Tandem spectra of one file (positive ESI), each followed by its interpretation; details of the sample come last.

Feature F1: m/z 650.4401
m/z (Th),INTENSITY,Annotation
87.0458,72,
101.8682,111,
107.9700,82,
159.1427,93,
162.9138,79,
176.0738,79,
184.0747,999,
184.1117,89,C13H14N+
185.0718,97,
256.8177,96,
260.9468,77,
296.1951,75,C13H31NO4P+
307.9889,101,
309.2811,72,
322.2548,78,
324.0200,87,
377.2744,83,
650.4490,87,
Annotation: Likely the lipid PC 25:1;O (C33H64NO9P, [M+H]+). Observed at 470 s.

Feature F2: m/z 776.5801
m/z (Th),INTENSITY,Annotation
86.1025,105,
109.1028,93,
134.0895,91,
184.0737,999,
185.0762,205,
240.1004,108,
264.2743,169,
279.2323,95,C18H31O2+
295.2232,132,C18H31O3+
314.0044,101,
329.3230,120,
468.9995,100,
510.2895,95,
574.5457,129,
604.2015,113,
605.9863,93,
755.9085,96,
759.5613,115,
Annotation: Best ion formula, uncertain: C42H83NO9P+. Likely class: Glycerophospholipids. Observed at 493 s.

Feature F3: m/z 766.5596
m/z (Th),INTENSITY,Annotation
109.0988,120,
164.0068,125,
184.0755,166,
186.0789,175,
195.0222,123,
232.8713,125,
239.2359,123,C16H31O+
265.2710,139,
273.1836,141,C18H25O2+
313.2655,112,
339.2883,210,C21H39O3+
365.1154,154,
408.9325,114,
498.3354,114,
575.4979,112,
577.5224,999,
578.5190,239,
579.5311,170,C37H71O4+
Annotation: Best ion formula, uncertain: C40H81NO10P+. Likely class: Glycerophospholipids. Observed at 501 s.

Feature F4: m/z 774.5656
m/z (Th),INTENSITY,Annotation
101.0611,88,
132.1765,79,
184.0732,999,
186.0794,78,
195.0040,191,C5H8O6P+
253.2714,81,
264.2663,201,C18H34N+
264.3194,78,
356.2880,79,
412.0408,77,
441.2087,84,
562.5547,96,C37H72NO2+
574.5468,98,
576.5988,92,
592.5748,113,
756.3941,77,
758.5585,104,
774.5560,92,C42H81NO9P+ precursor
Annotation: Likely formula C42H80NO9P ([M+H]+, ion C42H81NO9P+). Likely class: Glycerophospholipids. Observed at 504 s.

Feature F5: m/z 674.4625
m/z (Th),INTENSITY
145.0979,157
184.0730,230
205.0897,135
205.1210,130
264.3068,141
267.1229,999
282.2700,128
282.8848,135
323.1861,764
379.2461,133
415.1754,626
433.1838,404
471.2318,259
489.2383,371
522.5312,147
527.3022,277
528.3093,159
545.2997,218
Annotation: Best ion formula, uncertain: C39H64NO8+. This scan alone may not settle the call. Observed at 512 s.

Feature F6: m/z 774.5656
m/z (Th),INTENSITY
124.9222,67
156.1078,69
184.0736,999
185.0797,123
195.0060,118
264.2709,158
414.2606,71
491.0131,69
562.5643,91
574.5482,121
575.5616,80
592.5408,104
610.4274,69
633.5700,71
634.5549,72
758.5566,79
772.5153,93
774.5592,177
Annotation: Best ion formula, uncertain: C42H81NO9P+. Observed at 520 s.

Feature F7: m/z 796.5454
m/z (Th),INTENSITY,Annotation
86.0946,323,
184.0727,999,
184.8912,185,
221.1800,261,
241.1518,194,
553.2601,219,
613.4752,517,
613.5253,239,
614.4844,320,
615.4905,438,
655.5619,236,C41H76NaO4+
737.4724,993,C39H71NaO9P+
738.4760,340,
739.4654,415,
793.4894,283,
794.5023,225,
794.5988,278,
796.5464,716,C42H80NNaO9P+ precursor
Annotation: Best ion formula, uncertain: C42H80NNaO9P+. Observed at 537 s.

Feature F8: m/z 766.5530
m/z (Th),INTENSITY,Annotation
101.0719,92,
130.9908,89,
131.0864,112,C10H11+
133.1010,93,C10H13+
149.1315,141,C11H17+
184.0728,378,
186.0786,143,
193.8993,99,
313.2741,128,C19H37O3+
314.2765,135,
385.2772,118,
577.5198,805,C37H69O4+
578.5195,342,
623.5032,999,
624.4995,268,
625.5043,270,C37H69O7+
628.5454,93,
725.5087,116,
Annotation: Best ion formula, uncertain: C40H81NO10P+. This scan alone may not settle the call. Observed at 566 s.

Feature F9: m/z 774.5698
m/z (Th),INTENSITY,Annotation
52.9625,132,
125.0013,178,
131.0420,110,
146.9812,105,
184.0740,999,
185.0427,101,C8H9O5+
195.0035,409,C5H8O6P+
264.2666,154,C18H34N+
359.0214,108,
515.3716,105,
578.5125,106,C36H68NO4+
616.4984,113,
629.5402,108,
631.4951,185,C39H67O6+
634.5841,157,
635.5198,168,C39H71O6+
661.6191,101,
772.4706,105,
Annotation: Tentatively the lipid PC 34:2;O (C42H80NO9P, [M+H]+). This scan alone may not settle the call. Observed at 566 s.

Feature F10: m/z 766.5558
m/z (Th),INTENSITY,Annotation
93.0703,199,C7H9+
97.0589,115,
109.1012,112,C8H13+
141.1643,112,C10H21+
167.9763,124,
184.0738,258,
198.0428,112,
235.2370,107,
265.2512,182,C18H33O+
313.2704,243,C19H37O3+
314.2769,125,
577.5195,622,C37H69O4+
578.5217,248,
596.3844,107,
599.5072,115,
623.5016,999,
624.5068,703,
719.4434,109,
Annotation: Best ion formula, uncertain: C40H81NO10P+. Observed at 567 s.

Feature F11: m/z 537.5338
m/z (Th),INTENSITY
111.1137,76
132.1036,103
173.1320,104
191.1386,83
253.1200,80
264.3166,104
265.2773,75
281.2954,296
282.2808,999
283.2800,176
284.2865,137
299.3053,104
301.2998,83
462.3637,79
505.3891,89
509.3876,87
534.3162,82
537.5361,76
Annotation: Best ion formula, uncertain: C34H69N2O2+. Observed at 603 s.

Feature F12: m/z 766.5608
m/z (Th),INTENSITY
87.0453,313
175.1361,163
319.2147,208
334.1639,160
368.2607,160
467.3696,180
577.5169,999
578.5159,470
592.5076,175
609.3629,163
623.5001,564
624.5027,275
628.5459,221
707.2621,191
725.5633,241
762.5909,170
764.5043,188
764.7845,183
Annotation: Best ion formula, uncertain: C40H81NO10P+. Observed at 606 s.

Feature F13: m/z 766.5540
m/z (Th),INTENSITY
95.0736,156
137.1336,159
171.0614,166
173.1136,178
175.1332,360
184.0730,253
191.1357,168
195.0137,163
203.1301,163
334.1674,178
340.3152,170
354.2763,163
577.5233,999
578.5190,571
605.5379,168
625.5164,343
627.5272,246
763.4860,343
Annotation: Best ion formula, uncertain: C40H81NO10P+. Observed at 610 s.

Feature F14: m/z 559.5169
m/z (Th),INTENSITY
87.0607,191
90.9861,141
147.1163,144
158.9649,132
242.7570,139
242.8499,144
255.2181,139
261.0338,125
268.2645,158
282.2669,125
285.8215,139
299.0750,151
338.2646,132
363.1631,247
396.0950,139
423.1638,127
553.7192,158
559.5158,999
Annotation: Best ion formula, uncertain: C34H68N2NaO2+. Another ion of the same compound would help confirm this. Much of the strong signal is not assigned to this ion. Observed at 624 s.

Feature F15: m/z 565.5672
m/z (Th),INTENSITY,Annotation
123.1116,29,
206.1960,18,
227.0595,20,
256.2768,21,
281.2958,174,C18H37N2+
282.2811,999,
283.2816,224,
284.2853,30,
299.3054,176,C18H39N2O+
300.3096,47,
309.3271,225,C20H41N2+
310.3107,984,C20H40NO+
311.3138,199,
312.3186,23,
327.3385,198,C20H43N2O+
328.3415,34,
530.5004,19,
565.5658,42,C36H73N2O2+ precursor
Annotation: Ion formula C36H73N2O2+; adduct and structure open. Likely class: Fatty Acyls. Observed at 626 s.

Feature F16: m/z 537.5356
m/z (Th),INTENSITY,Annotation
253.2621,10,
254.2488,33,
255.2501,23,
255.7961,11,
278.7575,13,
281.2947,175,C18H37N2+
282.2798,999,C18H36NO+
283.2816,224,
284.2870,27,
299.3054,144,C18H39N2O+
300.3068,46,
310.3087,50,C20H40NO+
311.3134,13,
537.5381,33,C34H69N2O2+ precursor
Annotation: Tentatively N-[2-(hexadecanoylamino)ethyl]hexadecanamide, CCCCCCCCCCCCCCCC(=O)NCCNC(=O)CCCCCCCCCCCCCCC or a related isomer (C34H68N2O2, [M+H]+). Observed at 630 s.
Chance of each structure for C34H68N2O2 [M+H]+: N-[2-(hexadecanoylamino)ethyl]hexadecanamide, CCCCCCCCCCCCCCCC(=O)NCCNC(=O)CCCCCCCCCCCCCCC: 68%; other: 32%

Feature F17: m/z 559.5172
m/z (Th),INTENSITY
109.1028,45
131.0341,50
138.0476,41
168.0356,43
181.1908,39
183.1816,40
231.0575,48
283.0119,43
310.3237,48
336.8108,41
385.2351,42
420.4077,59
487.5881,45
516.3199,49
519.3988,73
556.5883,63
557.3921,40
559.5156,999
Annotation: Ion formula C34H68N2NaO2+; adduct and structure open. Another ion of the same compound would help confirm this. Observed at 631 s.

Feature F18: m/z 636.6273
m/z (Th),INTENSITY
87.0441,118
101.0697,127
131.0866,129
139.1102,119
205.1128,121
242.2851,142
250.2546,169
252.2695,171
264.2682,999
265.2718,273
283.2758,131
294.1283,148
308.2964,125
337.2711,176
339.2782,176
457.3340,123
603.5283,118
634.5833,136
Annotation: Likely the lipid Cer 41:1;O2 (C41H81NO3, [M+H]+). Observed at 645 s.

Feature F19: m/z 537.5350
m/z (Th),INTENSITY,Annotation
157.0931,21,
163.1372,20,
180.9608,22,
237.0578,20,
254.2467,25,
254.2884,23,
256.2661,31,
281.2953,161,C18H37N2+
282.2005,19,
282.2797,999,C18H36NO+
283.2837,221,
283.3203,41,
284.2846,40,
299.3048,191,C18H39N2O+
300.3090,78,
310.3120,36,
530.9074,18,
537.5368,22,C34H69N2O2+ precursor
Annotation: Tentatively N-[2-(hexadecanoylamino)ethyl]hexadecanamide, CCCCCCCCCCCCCCCC(=O)NCCNC(=O)CCCCCCCCCCCCCCC or a related isomer (C34H68N2O2, [M+H]+). Observed at 663 s.
Chance of each structure for C34H68N2O2 [M+H]+: N-[2-(hexadecanoylamino)ethyl]hexadecanamide, CCCCCCCCCCCCCCCC(=O)NCCNC(=O)CCCCCCCCCCCCCCC: 65%; other: 35%

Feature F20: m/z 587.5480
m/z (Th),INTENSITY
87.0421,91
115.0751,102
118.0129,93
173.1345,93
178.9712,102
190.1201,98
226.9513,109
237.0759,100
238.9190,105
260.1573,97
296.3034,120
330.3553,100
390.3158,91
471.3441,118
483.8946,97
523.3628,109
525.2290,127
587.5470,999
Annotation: Ion formula C36H72N2NaO2+; adduct and structure open. Another ion of the same compound would help confirm this. Observed at 673 s.

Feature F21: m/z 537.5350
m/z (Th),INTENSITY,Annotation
81.0314,65,
230.1402,80,
254.2493,63,
255.2926,63,
262.2529,95,C18H32N+
281.2945,241,C18H37N2+
282.2796,999,C18H36NO+
283.2813,393,
283.3320,76,
284.2842,72,
284.2927,100,C18H38NO+
290.2987,65,
299.0745,67,
299.3055,133,C18H39N2O+
310.3141,103,
310.3767,67,
311.2950,98,C20H39O2+
349.1138,64,
Annotation: Best ion formula, uncertain: C34H69N2O2+. This scan alone may not settle the call. Observed at 695 s.
Chance of each structure for C34H68N2O2 [M+H]+: N-[2-(hexadecanoylamino)ethyl]hexadecanamide, CCCCCCCCCCCCCCCC(=O)NCCNC(=O)CCCCCCCCCCCCCCC: 28%; 2-hexyl-N-[2-(2-hexyldecanoylamino)ethyl]decanamide, CCCCCCCCC(CCCCCC)C(=O)NCCNC(=O)C(CCCCCC)CCCCCCCC: 4%; other: 68%

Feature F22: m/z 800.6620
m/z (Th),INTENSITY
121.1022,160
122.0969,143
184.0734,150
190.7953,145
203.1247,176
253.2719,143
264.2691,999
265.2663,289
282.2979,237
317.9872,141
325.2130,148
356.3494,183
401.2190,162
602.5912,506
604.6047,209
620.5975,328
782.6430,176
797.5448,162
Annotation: Likely the lipid HexCer 40:1;O3 (C46H89NO9, [M+H]+). Observed at 719 s.

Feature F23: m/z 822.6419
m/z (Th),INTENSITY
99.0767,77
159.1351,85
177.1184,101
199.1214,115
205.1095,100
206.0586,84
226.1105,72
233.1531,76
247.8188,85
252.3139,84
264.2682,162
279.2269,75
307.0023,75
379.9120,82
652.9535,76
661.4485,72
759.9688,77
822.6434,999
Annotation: Ion formula C46H89NNaO9+; adduct and structure open. Another ion of the same compound would help confirm this. Observed at 724 s.

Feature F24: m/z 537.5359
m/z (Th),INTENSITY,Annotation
117.0926,159,
133.0877,128,
171.1262,114,
175.0228,112,
177.1145,134,
201.0050,132,
223.1342,120,
254.2884,267,
264.2715,190,
281.2929,385,C18H37N2+
282.2785,999,C18H36NO+
282.3153,436,C19H40N+
283.2830,420,
284.3106,120,
299.3029,449,C18H39N2O+
300.3054,199,
327.3129,126,
477.2098,114,
Annotation: Best ion formula, uncertain: C34H69N2O2+. This scan alone may not settle the call. Observed at 726 s.
Chance of each structure for C34H68N2O2 [M+H]+: N-[2-(hexadecanoylamino)ethyl]hexadecanamide, CCCCCCCCCCCCCCCC(=O)NCCNC(=O)CCCCCCCCCCCCCCC: 24%; other: 76%

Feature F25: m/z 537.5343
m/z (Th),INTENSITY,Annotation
99.8976,105,
124.0994,84,
158.1488,85,
161.0997,87,
175.8682,91,
189.0173,85,
225.1582,81,
256.2646,186,C16H34NO+
264.2696,130,C18H34N+
279.2224,87,
281.2946,401,C18H37N2+
282.2796,999,C18H36NO+
283.2840,305,
299.3024,341,C18H39N2O+
302.1457,84,
336.3659,81,
492.5388,155,
537.5421,137,
Annotation: Best ion formula, uncertain: C34H69N2O2+. This scan alone may not settle the call. Observed at 743 s.
Chance of each structure for C34H68N2O2 [M+H]+: N-[2-(hexadecanoylamino)ethyl]hexadecanamide, CCCCCCCCCCCCCCCC(=O)NCCNC(=O)CCCCCCCCCCCCCCC: 24%; other: 76%

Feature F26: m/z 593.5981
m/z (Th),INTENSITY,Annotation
59.9233,41,
68.0595,41,
168.0407,59,
218.0445,37,
264.3035,38,
279.0961,45,
281.2938,60,C18H37N2+
282.2798,76,C18H36NO+
309.3286,120,
310.3103,999,C20H40NO+
311.3131,200,
311.3712,38,
312.3232,41,C20H42NO+
327.3376,242,C20H43N2O+
328.3367,82,
338.3426,75,C22H44NO+
453.3333,41,
590.5806,57,
Annotation: Best ion formula, uncertain: C38H77N2O2+. Likely class: Fatty Acyls. Observed at 785 s.
Chance of each structure for C38H76N2O2 [M+H]+: CCCCCCCCCCCCCCCCCC(=O)NCCNC(=O)CCCCCCCCCCCCCCCCC: 45%; other: 55%

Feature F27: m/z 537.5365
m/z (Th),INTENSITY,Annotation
85.1020,94,C6H13+
175.0153,87,
212.2047,99,
252.2672,180,C17H34N+
256.2644,283,C16H34NO+
257.3149,99,
264.2678,609,C18H34N+
264.9729,93,
265.2704,192,
268.2967,102,C18H38N+
269.3201,88,C19H41+
271.2679,88,
281.2964,233,C18H37N2+
282.2779,999,C18H36NO+
283.2824,190,
299.3102,164,
482.5298,125,C32H68NO+
493.4302,90,
Annotation: Best ion formula, uncertain: C34H69N2O2+. This scan alone may not settle the call. Observed at 785 s.
Chance of each structure for C34H68N2O2 [M+H]+: N-[2-(hexadecanoylamino)ethyl]hexadecanamide, CCCCCCCCCCCCCCCC(=O)NCCNC(=O)CCCCCCCCCCCCCCC: 24%; 2-hexyl-N-[2-(2-hexyldecanoylamino)ethyl]decanamide, CCCCCCCCC(CCCCCC)C(=O)NCCNC(=O)C(CCCCCC)CCCCCCCC: 3%; other: 73%

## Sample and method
Study organism: Homo sapiens
Instrument: maXis
Preparation in this study: Sputum-derived communities cultured in tubes, sectioned by depth, extracted with solvent; LC-MS/MS on a Bruker maXis.
Study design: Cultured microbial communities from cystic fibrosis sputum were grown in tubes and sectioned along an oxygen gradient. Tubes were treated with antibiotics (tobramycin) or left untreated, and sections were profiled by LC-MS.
Treatment: untreated
Material: sputum culture section
Project: 3D WinCF Tubes
MassIVE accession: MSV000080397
